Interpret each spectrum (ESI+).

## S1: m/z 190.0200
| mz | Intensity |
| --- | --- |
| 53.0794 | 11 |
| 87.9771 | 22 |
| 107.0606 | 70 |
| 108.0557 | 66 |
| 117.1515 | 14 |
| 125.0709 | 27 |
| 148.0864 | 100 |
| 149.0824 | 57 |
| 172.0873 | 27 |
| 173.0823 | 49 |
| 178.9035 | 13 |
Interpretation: No formula scored well. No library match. Observed at 823 s.

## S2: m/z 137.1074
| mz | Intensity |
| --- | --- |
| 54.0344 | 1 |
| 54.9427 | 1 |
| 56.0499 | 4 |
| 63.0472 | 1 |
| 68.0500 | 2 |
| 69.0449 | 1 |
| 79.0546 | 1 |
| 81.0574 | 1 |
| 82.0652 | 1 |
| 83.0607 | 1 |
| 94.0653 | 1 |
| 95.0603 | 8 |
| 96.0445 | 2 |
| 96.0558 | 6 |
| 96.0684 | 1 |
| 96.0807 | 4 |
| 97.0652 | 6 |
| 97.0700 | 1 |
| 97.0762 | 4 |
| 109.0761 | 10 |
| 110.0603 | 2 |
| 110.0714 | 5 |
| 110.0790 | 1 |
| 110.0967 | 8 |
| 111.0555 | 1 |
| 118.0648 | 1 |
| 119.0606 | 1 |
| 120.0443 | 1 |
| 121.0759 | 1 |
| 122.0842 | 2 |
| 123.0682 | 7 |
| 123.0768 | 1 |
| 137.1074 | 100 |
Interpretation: Ion formula C8H13N2+; adduct and structure open. A better scan would help confirm this. Observed at 824 s.
Assigned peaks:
  137.1074 precursor
  122.0842 C7H10N2+•
  121.0759 C7H9N2+
  110.0967 C7H12N+
  109.0761 C6H9N2+
  97.0762 C5H9N2+
  96.0807 C6H10N+
  95.0603 C5H7N2+
  94.0653 C6H8N+
  83.0607 C4H7N2+
  82.0652 C5H8N+
  79.0546 C6H7+
  69.0449 C3H5N2+
  68.0500 C4H6N+
  56.0499 C3H6N+
  54.0344 C3H4N+

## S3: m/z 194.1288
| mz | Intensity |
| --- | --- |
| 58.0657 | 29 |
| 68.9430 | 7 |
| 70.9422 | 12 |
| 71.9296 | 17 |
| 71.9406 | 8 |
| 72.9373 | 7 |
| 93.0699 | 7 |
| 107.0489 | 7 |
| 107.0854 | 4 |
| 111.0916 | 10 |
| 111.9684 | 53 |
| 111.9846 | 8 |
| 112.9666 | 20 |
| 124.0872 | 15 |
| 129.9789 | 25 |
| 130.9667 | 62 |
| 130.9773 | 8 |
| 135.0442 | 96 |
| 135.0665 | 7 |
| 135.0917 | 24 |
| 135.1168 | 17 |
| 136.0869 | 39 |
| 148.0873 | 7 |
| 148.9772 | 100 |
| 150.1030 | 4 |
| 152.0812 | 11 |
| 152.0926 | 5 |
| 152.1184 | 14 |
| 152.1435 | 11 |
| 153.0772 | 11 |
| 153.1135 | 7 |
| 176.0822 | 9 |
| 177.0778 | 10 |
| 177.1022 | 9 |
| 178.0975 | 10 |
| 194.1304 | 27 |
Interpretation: Ion formula C10H16N3O+; adduct and structure open. Another ion of the same compound would help confirm this. Observed at 832 s.

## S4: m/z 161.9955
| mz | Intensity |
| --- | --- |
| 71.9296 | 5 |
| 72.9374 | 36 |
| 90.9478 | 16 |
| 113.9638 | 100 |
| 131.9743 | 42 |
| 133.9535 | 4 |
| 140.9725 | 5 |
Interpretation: Likely inorganic or metal-containing ion. Observed at 844 s.

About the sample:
Mass spectrometer: Q Exactive
Run type: blank
Method: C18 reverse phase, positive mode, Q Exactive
Study: ONR Primary - Stool
Keywords: sleep, GNPS, ONR, Stool, Metabolomics
Repository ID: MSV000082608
